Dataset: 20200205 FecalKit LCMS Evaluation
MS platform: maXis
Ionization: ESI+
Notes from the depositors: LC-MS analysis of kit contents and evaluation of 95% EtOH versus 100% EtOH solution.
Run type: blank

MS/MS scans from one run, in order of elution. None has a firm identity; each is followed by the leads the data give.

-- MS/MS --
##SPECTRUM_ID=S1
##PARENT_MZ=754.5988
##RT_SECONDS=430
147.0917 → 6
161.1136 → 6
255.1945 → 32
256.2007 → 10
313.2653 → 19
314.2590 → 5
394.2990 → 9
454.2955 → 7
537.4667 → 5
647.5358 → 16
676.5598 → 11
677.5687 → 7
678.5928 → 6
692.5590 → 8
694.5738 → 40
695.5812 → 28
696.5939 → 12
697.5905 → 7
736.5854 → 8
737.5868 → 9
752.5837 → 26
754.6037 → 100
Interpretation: Mass differences fit H2O to 736.5854, C2H4O2 to 694.5738. Small ions: 147.0917 C9H11N2+.

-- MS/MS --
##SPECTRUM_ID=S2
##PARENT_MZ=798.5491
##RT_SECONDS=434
312.2777 → 4
326.2938 → 5
520.5068 → 6 C34H66NO2+
536.5002 → 22
537.5020 → 5
538.5167 → 100 C34H68NO3+
539.5212 → 44
540.5286 → 9
636.5083 → 3
798.5560 → 5 C40H81NO12P+ (precursor)
Interpretation: Probably PI-Cer 34:0;O3, C40H80NO12P, as [M+H]+.

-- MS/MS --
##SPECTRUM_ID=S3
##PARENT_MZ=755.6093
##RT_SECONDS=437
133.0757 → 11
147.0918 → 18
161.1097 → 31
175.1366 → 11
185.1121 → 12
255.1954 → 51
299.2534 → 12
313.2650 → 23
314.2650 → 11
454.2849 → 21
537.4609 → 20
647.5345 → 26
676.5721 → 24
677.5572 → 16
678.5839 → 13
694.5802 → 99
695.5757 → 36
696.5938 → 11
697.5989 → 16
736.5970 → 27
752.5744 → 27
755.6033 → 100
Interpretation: Mass differences fit C6H6 to 677.5572. Small ions: 147.0918 C9H11N2+, 133.0757 C8H9N2+. Formula candidates: C43H84N2O6P+ (score 0.23, explains 82%).

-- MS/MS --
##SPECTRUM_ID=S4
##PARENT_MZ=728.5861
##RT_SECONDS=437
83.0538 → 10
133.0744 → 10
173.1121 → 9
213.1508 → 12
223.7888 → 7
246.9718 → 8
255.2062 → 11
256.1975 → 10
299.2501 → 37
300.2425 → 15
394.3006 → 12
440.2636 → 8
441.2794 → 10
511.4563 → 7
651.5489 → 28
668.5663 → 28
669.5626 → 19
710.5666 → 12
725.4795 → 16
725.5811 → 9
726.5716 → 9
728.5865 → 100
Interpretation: No annotation.

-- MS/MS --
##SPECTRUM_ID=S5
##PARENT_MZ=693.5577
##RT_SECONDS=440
162.1126 → 7 C7H16NO3+
184.0570 → 9
244.9696 → 7
255.1896 → 10
265.2432 → 8
266.2721 → 6
326.2946 → 15
524.4962 → 13
534.5254 → 9 C35H68NO2+
550.5190 → 18 C35H68NO3+
552.5345 → 100 C35H70NO3+
553.5402 → 54
554.5337 → 14
654.0942 → 10
673.5237 → 7
674.5167 → 9
675.5583 → 8
678.4365 → 7
678.5858 → 16
679.5956 → 21
691.5267 → 8
693.5522 → 41 C37H78N2O7P+ (precursor)
Interpretation: Ion formula probably C37H78N2O7P+.

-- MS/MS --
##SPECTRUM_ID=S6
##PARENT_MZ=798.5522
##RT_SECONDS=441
270.2693 → 4
308.2845 → 5
312.2794 → 5
326.2972 → 6
520.5089 → 7 C34H66NO2+
521.5186 → 5
536.5059 → 15 C34H66NO3+
537.5038 → 3
538.5176 → 100 C34H68NO3+
539.5208 → 40
540.5323 → 10 C34H70NO3+
798.5540 → 6 C40H81NO12P+ (precursor)
Interpretation: Probably PI-Cer 34:0;O3, C40H80NO12P, as [M+H]+.

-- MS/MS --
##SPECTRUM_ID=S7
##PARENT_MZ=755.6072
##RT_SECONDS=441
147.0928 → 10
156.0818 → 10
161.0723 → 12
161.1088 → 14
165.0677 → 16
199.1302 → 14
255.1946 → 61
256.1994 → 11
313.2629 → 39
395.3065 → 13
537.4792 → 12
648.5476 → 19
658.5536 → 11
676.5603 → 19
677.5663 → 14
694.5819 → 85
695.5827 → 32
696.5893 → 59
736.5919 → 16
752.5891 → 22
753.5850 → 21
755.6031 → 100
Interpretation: No confident match or formula.

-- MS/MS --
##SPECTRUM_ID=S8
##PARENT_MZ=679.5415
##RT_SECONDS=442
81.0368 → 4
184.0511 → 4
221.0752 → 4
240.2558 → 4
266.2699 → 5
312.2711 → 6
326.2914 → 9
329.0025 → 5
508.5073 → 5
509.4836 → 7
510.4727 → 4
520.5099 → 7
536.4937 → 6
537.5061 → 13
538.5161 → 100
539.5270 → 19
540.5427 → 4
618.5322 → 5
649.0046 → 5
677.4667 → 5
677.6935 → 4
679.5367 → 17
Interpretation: Ion formula probably C36H76N2O7P+.

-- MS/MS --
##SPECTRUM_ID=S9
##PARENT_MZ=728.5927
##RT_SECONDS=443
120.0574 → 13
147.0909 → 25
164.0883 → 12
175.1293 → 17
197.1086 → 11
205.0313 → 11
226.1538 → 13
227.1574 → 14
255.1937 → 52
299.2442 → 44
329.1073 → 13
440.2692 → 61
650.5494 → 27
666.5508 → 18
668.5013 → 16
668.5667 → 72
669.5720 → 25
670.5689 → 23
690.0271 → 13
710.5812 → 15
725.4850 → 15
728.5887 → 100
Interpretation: Mass differences fit H2O to 710.5812, C2H4O2 to 668.5667. Small ions: 147.0909 C9H11N2+.

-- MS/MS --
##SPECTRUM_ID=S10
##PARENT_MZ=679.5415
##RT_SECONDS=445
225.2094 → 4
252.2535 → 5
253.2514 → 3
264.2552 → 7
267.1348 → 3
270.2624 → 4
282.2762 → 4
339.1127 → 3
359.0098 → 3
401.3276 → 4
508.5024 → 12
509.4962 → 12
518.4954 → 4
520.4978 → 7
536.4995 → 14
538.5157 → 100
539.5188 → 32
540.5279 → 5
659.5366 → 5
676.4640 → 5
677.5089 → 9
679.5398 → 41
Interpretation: Ion formula probably C36H76N2O7P+.

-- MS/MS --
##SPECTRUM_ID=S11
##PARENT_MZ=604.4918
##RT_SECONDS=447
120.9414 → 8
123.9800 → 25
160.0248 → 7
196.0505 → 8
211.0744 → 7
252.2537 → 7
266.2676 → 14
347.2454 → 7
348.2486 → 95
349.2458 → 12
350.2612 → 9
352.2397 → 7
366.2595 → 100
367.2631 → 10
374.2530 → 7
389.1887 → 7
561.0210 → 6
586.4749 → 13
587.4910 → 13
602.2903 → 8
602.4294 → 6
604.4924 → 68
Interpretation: Unknown.

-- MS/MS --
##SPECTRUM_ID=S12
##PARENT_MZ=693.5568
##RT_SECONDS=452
247.2419 → 4
255.1964 → 5 C15H27O3+
266.0837 → 4
266.2667 → 7
326.2955 → 9
476.4852 → 5 C32H62NO+
516.5231 → 4
524.5042 → 15 C33H66NO3+
535.5229 → 5
549.2979 → 4
550.4818 → 6 C34H64NO4+
550.5219 → 8 C35H68NO3+
551.5216 → 10
552.5329 → 100 C35H70NO3+
553.5363 → 42
554.5584 → 7
678.5883 → 29
679.5781 → 14
690.5182 → 5
691.5275 → 6
691.6202 → 5
693.5525 → 50 C37H78N2O7P+ (precursor)
Interpretation: Tentatively the lipid PE-Cer 35:0;O3 (C37H77N2O7P, [M+H]+).

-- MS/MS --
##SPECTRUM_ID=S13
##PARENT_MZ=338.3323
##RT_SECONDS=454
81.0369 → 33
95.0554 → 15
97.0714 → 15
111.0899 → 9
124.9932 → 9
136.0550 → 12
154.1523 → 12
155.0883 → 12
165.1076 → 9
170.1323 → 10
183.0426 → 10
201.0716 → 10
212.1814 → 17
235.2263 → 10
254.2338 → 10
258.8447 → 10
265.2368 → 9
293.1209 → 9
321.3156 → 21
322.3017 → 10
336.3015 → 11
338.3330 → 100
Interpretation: No confident match or formula.

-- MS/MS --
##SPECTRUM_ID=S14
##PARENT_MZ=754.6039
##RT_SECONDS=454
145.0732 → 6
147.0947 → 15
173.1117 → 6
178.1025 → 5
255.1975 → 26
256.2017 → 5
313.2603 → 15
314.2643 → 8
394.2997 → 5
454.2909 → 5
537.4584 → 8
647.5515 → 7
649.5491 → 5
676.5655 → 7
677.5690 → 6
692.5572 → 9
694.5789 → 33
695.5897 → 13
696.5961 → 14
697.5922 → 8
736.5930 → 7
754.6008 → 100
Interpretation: Mass differences fit C2H4O2 to 694.5789.

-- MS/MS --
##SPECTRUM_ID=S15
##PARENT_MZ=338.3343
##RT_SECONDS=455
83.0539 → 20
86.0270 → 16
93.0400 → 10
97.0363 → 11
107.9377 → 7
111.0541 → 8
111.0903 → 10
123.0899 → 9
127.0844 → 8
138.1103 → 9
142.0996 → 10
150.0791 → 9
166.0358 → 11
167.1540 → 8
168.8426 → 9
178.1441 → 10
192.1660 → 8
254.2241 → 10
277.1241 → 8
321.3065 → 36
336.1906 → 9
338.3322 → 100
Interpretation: Mass differences fit NH3 to 321.3065.

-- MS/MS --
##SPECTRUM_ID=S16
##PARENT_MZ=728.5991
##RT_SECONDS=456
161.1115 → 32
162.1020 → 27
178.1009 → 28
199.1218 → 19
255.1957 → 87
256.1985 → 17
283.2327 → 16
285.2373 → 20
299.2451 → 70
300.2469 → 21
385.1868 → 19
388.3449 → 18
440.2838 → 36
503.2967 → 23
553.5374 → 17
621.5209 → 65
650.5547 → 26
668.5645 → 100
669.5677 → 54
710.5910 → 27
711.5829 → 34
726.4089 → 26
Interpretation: Small ions: 162.1020 C9H12N3+.

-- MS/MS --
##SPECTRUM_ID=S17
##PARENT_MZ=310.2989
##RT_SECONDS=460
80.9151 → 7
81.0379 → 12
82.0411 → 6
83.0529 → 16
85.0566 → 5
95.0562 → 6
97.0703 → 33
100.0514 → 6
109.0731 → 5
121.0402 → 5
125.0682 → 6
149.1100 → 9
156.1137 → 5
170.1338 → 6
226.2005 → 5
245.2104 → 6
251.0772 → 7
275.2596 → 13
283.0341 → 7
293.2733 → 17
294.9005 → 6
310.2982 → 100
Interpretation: Mass differences fit H2O + NH3 to 275.2596.

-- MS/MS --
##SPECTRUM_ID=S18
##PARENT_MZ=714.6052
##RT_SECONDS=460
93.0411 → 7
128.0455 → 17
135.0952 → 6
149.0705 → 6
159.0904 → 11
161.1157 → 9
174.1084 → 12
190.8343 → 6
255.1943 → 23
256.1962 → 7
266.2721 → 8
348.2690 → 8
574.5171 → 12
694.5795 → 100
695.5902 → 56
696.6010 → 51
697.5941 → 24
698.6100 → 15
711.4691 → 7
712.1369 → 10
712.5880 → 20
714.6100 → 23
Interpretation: Ion formula probably C45H80NO5+.

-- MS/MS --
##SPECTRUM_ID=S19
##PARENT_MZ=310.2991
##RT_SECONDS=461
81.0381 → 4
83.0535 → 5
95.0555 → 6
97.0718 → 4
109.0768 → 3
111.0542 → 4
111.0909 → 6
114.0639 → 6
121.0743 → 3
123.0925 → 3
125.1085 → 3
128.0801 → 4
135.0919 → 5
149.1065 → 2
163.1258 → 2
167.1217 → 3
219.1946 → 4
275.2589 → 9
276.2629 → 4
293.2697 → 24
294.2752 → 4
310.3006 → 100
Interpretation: Small ions: 123.0925 C7H11N2+, 109.0768 C6H9N2+.

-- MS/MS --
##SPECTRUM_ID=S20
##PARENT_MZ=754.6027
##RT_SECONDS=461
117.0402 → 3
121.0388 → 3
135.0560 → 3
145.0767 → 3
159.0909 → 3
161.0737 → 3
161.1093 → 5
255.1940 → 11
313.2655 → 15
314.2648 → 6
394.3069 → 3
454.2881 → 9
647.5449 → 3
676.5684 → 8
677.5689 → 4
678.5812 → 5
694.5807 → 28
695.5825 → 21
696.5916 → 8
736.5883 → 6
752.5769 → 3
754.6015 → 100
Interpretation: Mass differences fit H2O to 736.5883, C2H4O2 to 694.5807. Small ions: 159.0909 C10H11N2+.

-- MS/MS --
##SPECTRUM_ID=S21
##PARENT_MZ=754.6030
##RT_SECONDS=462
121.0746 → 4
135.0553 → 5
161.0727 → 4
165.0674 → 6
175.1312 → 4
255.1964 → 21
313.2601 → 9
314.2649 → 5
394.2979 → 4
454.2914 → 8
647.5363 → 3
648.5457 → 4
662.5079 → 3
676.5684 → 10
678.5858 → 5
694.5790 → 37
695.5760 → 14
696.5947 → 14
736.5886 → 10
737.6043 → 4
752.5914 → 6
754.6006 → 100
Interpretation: Mass differences fit H2O to 736.5886, C2H4O2 to 694.5790.

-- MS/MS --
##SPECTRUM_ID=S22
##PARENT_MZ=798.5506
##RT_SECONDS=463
252.2548 → 5
264.2521 → 4
294.2722 → 9
312.2799 → 13
326.2933 → 6
520.5062 → 9 C34H66NO2+
536.5012 → 11 C34H66NO3+
537.5040 → 7 C38H65O+
538.5179 → 100 C34H68NO3+
539.5207 → 40
540.5245 → 14
778.5385 → 4
798.5585 → 10 C40H81NO12P+ (precursor)
Interpretation: Probably PI-Cer 34:0;O3, C40H80NO12P, as [M+H]+.
